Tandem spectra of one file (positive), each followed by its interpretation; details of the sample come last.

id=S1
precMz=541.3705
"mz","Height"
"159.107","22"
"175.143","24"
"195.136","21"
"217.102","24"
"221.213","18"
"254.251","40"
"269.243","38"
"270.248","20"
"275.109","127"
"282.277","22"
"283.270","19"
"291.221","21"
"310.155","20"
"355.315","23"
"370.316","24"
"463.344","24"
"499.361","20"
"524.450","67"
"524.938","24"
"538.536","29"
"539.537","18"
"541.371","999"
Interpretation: Precursor loses C2H2O to 499.361. Tentative composition C28H54NaO8+. A better scan would help confirm this. Retention 487 s.

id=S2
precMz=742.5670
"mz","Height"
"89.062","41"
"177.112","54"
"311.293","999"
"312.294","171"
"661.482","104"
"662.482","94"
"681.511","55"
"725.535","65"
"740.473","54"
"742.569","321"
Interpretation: Tentatively CCCCCCCCCCCCCCCCCC(=O)OCCOCCOCCOCCOCCOCCOCCOCCOCCOCCO or a related isomer (C38H76O12, [M+NH4]+). Class: Fatty Acyls. Retention 489 s.
Candidates for C38H76O12 [M+NH4]+, with the chance of each: CCCCCCCCCCCCCCCCCC(=O)OCCOCCOCCOCCOCCOCCOCCOCCOCCOCCO (65%); something else (35%)

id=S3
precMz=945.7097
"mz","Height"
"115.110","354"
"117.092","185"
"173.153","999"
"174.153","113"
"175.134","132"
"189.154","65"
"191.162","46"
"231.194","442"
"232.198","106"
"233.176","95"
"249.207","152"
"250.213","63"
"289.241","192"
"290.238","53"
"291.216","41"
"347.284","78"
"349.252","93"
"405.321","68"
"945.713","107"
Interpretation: Main product ions: 249.207 C13H29O4+, 233.176 C12H25O4+, 231.194 C13H27O3+, 173.153 C10H21O2+, 117.092 C6H13O2+, 115.110 C7H15O+. Tentative composition C49H101O16+. Retention 489 s.
Candidates for C49H100O16 [M+H]+, with the chance of each: CCCCOC(C)COC(C)COC(C)COC(C)COC(C)COC(C)COC(C)COC(C)COC(C)COC(C)COC(C)COC(C)COC(C)COC(C)COC(C)CO (11%); CCCCOCC(C)OCC(C)OCC(C)OCC(C)OCC(C)OCC(C)OCC(C)OCC(C)OCC(C)OCC(C)OCC(C)OCC(C)OCC(C)OCC(C)OCC(C)O (in silico) (7%); CC(C)COC(C)COC(C)COC(C)COC(C)COC(C)COC(C)COC(C)COC(C)COC(C)COC(C)COC(C)COC(C)COC(C)COC(C)COC(C)CO (6%); something else (76%)

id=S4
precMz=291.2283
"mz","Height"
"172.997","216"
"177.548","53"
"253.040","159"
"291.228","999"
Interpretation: Tentative composition C17H32NaO2+. Another ion of the same compound would help confirm this. Retention 491 s.

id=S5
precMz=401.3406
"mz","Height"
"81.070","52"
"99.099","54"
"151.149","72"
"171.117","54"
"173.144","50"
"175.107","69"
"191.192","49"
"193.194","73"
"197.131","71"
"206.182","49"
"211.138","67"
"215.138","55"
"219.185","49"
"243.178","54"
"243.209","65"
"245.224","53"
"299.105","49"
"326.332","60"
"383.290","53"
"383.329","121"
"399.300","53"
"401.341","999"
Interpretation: Precursor loses H2O to 383.329. Composition C27H45O2+; not identified further. Retention 491 s.

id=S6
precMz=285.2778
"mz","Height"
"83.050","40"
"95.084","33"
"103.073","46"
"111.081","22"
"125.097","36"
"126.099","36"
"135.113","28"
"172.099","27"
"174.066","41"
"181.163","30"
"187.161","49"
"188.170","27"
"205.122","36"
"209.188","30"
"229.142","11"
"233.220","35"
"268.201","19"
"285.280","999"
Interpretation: Composition C18H37O2+; not identified further. A better scan would help confirm this. Retention 493 s.

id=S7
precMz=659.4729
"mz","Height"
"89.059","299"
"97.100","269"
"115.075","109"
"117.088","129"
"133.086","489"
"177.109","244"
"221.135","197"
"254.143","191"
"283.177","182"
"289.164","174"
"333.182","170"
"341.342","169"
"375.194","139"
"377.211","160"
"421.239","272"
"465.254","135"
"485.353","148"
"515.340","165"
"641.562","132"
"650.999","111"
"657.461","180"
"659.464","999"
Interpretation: Tentative composition C34H68NaO10+. Another ion of the same compound would help confirm this. Retention 493 s.

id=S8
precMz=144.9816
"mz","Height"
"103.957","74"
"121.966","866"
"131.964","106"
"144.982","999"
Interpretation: Reads as inorganic or metal-containing ion. Retention 494 s.

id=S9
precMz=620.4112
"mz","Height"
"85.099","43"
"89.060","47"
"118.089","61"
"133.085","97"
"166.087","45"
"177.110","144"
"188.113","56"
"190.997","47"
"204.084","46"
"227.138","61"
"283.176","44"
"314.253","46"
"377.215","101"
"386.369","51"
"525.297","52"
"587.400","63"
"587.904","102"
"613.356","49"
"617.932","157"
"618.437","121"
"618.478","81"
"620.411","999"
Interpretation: Low-mass fragments fit 89.060 C4H9O2+. Often a marker: 89.060 (polyethylene glycol unit); isomers are possible. No formula scored well. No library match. Retention 496 s.

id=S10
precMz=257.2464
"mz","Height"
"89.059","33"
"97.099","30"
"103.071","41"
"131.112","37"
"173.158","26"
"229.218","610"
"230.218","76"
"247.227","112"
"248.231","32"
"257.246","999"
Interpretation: Composition C16H33O2+; not identified further. A better scan would help confirm this. Retention 497 s.

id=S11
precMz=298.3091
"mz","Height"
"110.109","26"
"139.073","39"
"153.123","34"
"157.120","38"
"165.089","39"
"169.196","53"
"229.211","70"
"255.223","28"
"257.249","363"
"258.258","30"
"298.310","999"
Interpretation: Tentative composition C19H40NO+. Retention 497 s.

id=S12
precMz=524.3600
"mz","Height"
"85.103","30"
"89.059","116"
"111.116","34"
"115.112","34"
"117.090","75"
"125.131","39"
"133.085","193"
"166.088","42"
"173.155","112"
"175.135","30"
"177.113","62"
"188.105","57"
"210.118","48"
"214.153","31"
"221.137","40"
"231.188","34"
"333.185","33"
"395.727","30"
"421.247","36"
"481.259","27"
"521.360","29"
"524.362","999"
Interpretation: Low-mass fragments fit 125.131 C9H17+, 111.116 C8H15+, 89.059 C4H9O2+. Often a marker: 89.059 (polyethylene glycol unit); isomers are possible. No formula scored well. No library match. Retention 500 s.

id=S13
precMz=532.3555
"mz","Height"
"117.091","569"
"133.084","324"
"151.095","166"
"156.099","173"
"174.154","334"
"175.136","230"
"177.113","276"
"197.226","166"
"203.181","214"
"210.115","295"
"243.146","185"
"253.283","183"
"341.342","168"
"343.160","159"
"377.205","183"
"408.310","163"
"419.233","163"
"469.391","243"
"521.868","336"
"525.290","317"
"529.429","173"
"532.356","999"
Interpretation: Low-mass fragments fit 117.091 C6H13O2+. No formula scored well. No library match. Retention 501 s.

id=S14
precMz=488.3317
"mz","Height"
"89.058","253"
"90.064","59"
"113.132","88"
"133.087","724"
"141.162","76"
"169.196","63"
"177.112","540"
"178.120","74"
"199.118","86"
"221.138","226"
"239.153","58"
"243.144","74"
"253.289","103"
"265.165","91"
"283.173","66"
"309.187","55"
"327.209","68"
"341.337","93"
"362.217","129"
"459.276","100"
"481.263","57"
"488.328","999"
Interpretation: Low-mass fragments fit 169.196 C12H25+, 141.162 C10H21+, 113.132 C8H17+, 89.058 C4H9O2+. Often a marker: 89.058 (polyethylene glycol unit); isomers are possible. No formula scored well. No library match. Retention 501 s.

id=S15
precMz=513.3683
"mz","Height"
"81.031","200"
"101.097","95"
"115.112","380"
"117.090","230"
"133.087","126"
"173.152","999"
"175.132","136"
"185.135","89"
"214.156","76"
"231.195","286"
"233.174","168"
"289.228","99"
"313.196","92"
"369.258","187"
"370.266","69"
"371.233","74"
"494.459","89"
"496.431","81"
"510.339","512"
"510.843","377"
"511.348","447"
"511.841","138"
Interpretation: Low-mass fragments fit 101.097 C6H13O+. No formula scored well. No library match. Retention 502 s.

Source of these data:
Organism or sample type: Homo sapiens
Mass spectrometer: maXis
Preparation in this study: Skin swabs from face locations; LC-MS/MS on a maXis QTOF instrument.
Time: day 14, 4 hours after use
Treatment: Colgate facial cleanser
Material: facial skin swab
Title: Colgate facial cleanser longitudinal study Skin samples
Keywords: Facial cleanser, skin, temporal
MassIVE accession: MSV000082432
